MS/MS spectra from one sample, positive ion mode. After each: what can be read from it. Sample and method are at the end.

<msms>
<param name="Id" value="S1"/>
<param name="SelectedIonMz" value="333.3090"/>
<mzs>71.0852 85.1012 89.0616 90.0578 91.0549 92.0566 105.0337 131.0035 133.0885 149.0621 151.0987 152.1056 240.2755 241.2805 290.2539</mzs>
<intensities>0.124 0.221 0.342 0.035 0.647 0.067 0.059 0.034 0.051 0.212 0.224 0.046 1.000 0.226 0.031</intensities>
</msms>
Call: Fragments with one fitting formula: 91.0549 C7H7+, 85.1012 C6H13+, 71.0852 C5H11+. Possible markers: 91.0549 (benzyl or tropylium). RT = 7.5 min

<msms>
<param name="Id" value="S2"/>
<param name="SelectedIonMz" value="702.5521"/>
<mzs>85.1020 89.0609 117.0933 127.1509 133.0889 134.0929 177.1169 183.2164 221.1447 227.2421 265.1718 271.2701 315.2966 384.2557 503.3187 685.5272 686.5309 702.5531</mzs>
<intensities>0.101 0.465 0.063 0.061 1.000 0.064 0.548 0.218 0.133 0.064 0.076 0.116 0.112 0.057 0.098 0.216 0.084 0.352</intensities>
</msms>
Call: Fragments with one fitting formula: 89.0609 C4H9O2+, 85.1020 C6H13+. Possible markers: 89.0609 (polyethylene glycol unit). RT = 7.5 min

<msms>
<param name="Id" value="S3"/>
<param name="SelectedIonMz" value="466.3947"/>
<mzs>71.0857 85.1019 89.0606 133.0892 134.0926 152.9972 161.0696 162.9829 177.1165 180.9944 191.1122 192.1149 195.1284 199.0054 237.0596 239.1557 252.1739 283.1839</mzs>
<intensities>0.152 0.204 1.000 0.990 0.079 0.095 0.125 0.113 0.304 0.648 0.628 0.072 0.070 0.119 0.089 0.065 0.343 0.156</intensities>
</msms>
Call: Fragments with one fitting formula: 89.0606 C4H9O2+, 85.1019 C6H13+, 71.0857 C5H11+. Possible markers: 89.0606 (polyethylene glycol unit). RT = 7.5 min

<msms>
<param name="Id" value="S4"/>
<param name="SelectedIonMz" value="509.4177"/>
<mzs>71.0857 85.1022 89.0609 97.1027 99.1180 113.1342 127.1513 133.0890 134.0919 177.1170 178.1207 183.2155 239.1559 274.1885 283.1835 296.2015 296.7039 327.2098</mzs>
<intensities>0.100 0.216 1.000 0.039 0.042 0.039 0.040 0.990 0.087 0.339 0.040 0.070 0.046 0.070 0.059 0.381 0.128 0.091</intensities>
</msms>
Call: Fragments with one fitting formula: 89.0609 C4H9O2+, 85.1022 C6H13+, 71.0857 C5H11+. Possible markers: 89.0609 (polyethylene glycol unit). RT = 7.5 min

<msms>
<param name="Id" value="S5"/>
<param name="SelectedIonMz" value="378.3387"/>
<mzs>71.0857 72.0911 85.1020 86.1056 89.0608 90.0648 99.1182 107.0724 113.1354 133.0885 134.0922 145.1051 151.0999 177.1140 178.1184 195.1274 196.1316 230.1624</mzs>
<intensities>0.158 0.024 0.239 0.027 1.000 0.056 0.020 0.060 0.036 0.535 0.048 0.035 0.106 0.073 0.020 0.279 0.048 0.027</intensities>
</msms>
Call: Fragments with one fitting formula: 89.0608 C4H9O2+, 85.1020 C6H13+, 71.0857 C5H11+. Possible markers: 89.0608 (polyethylene glycol unit). RT = 7.6 min

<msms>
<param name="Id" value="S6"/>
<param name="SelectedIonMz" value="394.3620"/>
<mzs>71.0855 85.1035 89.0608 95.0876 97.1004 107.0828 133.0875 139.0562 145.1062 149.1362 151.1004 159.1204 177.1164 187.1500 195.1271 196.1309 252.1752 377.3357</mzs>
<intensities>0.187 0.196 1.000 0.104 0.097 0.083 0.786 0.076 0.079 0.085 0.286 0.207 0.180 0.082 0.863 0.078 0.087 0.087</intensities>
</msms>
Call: Fragments with one fitting formula: 97.1004 C7H13+, 89.0608 C4H9O2+, 71.0855 C5H11+. Possible markers: 89.0608 (polyethylene glycol unit). RT = 7.6 min

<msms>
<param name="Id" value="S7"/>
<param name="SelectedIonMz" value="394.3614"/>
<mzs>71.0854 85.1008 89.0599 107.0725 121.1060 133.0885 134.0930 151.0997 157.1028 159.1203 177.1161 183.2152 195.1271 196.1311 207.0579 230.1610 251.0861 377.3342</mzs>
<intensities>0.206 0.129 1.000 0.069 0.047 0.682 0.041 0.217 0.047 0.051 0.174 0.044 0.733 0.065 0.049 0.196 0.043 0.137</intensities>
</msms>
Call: Mass differences fit NH3 to 377.3342. Fragments with one fitting formula: 89.0599 C4H9O2+, 85.1008 C6H13+, 71.0854 C5H11+. Possible markers: 89.0599 (polyethylene glycol unit). RT = 7.6 min

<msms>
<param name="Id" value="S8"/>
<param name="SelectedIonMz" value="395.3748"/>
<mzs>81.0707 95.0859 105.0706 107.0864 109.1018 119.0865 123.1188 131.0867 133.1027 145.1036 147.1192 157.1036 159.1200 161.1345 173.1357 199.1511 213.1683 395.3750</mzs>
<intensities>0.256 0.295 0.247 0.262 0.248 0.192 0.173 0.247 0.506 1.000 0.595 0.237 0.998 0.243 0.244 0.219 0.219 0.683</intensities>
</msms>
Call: Fragments with one fitting formula: 107.0864 C8H11+, 95.0859 C7H11+, 81.0707 C6H9+. RT = 7.8 min

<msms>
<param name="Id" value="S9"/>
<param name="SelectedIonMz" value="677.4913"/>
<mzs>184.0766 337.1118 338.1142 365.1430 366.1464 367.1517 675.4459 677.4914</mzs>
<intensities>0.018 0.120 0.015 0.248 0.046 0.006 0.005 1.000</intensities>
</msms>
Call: Tentative formulas, best first: C35H70N2O8P+ 0.14. RT = 7.8 min

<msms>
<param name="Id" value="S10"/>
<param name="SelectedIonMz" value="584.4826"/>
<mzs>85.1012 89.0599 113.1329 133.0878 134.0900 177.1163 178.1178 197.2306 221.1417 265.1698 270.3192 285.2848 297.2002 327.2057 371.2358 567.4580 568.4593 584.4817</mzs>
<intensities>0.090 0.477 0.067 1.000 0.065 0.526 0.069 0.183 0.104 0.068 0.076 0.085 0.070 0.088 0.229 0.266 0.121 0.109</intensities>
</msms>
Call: Fragments with one fitting formula: 113.1329 C8H17+, 89.0599 C4H9O2+, 85.1012 C6H13+. Possible markers: 89.0599 (polyethylene glycol unit). RT = 7.8 min

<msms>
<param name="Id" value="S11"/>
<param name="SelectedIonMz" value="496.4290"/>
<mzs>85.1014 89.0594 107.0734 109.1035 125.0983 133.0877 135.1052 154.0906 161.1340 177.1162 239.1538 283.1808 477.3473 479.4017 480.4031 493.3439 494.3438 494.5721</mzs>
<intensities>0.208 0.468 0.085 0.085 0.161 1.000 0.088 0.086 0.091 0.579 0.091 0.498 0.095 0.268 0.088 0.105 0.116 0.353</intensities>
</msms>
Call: Mass differences fit NH3 to 479.4017. Fragments with one fitting formula: 89.0594 C4H9O2+, 85.1014 C6H13+. Possible markers: 89.0594 (polyethylene glycol unit). RT = 7.9 min

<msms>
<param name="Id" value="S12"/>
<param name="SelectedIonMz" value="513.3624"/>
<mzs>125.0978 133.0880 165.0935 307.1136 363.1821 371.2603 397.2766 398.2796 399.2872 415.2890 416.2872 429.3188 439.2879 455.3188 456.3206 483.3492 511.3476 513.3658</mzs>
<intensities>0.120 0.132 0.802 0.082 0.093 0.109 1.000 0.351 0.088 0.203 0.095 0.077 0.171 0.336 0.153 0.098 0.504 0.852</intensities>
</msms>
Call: No annotation. RT = 8.1 min

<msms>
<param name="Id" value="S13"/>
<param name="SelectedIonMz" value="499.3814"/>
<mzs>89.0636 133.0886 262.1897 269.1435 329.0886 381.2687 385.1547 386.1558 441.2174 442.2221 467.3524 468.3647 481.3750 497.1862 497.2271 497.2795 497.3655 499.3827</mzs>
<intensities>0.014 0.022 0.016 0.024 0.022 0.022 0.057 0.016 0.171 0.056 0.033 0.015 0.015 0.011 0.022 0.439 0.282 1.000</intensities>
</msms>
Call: Ion formula probably C32H51O4+. A better scan would help confirm this. RT = 8.2 min

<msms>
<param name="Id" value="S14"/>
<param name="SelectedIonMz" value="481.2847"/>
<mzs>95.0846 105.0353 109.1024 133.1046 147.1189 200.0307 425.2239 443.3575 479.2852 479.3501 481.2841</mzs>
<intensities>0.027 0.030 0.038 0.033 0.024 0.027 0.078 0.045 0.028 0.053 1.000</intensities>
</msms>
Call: Ion formula probably C32H37N2O2+. A better scan would help confirm this. RT = 8.3 min

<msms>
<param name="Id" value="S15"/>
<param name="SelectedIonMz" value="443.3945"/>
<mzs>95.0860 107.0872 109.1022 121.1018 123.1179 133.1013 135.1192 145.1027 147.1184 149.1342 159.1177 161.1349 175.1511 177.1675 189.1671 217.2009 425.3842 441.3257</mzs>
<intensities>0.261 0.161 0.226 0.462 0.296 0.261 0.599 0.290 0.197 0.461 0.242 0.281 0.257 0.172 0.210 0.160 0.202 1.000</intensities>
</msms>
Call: Ion formula probably C30H51O2+. A better scan would help confirm this. RT = 8.3 min

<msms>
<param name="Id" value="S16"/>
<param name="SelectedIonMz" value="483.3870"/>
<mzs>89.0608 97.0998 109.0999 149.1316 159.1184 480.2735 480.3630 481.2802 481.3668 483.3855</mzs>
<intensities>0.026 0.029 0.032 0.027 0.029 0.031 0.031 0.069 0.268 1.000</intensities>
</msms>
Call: Ion formula probably C30H52NaO3+. A better scan would help confirm this. RT = 8.3 min

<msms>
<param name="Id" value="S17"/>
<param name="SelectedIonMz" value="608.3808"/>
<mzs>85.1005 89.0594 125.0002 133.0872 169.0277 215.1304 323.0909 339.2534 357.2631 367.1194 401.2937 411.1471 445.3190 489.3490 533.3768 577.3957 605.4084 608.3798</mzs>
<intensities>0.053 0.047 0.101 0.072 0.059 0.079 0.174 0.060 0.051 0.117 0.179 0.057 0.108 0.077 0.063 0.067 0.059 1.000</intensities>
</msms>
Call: Fragments with one fitting formula: 89.0594 C4H9O2+, 85.1005 C6H13+. Possible markers: 89.0594 (polyethylene glycol unit). RT = 8.3 min

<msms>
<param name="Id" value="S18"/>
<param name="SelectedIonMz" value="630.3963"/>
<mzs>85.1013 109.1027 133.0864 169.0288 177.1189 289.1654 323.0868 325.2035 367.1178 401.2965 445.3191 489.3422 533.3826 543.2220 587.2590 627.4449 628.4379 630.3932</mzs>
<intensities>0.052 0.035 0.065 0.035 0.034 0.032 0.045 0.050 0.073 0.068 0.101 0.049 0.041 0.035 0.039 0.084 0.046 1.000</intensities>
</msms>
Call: Fragments with one fitting formula: 85.1013 C6H13+. RT = 8.3 min

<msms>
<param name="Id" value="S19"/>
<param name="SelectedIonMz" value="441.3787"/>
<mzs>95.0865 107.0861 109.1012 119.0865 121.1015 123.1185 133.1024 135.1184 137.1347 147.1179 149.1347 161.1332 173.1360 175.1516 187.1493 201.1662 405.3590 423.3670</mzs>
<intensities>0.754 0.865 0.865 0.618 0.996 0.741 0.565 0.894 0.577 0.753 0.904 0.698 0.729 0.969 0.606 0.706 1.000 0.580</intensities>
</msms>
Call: Ion formula probably C30H49O2+. A better scan would help confirm this. RT = 8.4 min

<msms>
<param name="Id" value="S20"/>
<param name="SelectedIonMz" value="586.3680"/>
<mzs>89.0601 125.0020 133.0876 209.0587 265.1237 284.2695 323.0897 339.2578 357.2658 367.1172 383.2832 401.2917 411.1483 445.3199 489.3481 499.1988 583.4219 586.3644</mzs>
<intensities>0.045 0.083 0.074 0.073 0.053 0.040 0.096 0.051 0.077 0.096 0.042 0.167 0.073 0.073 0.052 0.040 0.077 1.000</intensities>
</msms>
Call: Mass differences fit C8H13NO5 to 383.2832. Fragments with one fitting formula: 89.0601 C4H9O2+. Possible markers: 89.0601 (polyethylene glycol unit). RT = 8.4 min

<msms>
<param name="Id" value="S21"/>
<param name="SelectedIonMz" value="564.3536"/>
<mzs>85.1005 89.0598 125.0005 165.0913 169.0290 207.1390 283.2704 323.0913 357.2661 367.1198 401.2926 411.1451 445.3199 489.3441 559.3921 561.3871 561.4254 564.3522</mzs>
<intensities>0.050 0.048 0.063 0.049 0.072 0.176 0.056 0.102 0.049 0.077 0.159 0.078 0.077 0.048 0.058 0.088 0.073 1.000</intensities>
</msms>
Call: Fragments with one fitting formula: 89.0598 C4H9O2+, 85.1005 C6H13+. Possible markers: 89.0598 (polyethylene glycol unit). RT = 8.4 min

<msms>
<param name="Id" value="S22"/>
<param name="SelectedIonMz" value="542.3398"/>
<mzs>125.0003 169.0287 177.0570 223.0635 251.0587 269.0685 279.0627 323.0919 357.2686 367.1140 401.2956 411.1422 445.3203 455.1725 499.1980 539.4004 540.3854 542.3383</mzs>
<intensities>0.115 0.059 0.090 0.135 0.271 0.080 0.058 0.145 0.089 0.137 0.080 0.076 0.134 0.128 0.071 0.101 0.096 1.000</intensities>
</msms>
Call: Not annotated. RT = 8.4 min

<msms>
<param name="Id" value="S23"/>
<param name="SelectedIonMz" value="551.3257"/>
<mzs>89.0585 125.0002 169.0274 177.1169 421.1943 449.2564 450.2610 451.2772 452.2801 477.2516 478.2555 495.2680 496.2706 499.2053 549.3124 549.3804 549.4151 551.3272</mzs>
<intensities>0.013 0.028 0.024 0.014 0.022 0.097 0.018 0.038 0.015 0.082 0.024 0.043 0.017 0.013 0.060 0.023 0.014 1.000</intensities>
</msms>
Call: Not annotated. RT = 8.5 min

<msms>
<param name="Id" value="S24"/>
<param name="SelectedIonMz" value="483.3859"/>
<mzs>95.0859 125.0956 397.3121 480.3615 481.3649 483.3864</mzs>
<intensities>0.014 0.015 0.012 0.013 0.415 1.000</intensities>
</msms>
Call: Tentative formulas, best first: C32H51O3+ 0.69. If right, neutral C32H50O3, [M+H]+. RT = 8.6 min

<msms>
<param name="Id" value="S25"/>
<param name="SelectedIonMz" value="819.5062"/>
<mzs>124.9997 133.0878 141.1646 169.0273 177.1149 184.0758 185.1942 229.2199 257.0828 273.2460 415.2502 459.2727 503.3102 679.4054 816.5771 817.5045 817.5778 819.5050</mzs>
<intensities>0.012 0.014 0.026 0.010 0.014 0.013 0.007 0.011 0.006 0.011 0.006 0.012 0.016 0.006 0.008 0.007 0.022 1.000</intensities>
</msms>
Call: Fragments with one fitting formula: 141.1646 C10H21+. RT = 8.6 min

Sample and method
Organism or sample type: Homo sapiens
MS platform: maXis
Preparation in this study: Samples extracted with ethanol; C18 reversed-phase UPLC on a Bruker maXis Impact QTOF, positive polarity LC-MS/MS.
Material: feces
Clinical group: healthy late preterm infant
Method: C18 RP-UPLC maXis Impact positive mode
Tags: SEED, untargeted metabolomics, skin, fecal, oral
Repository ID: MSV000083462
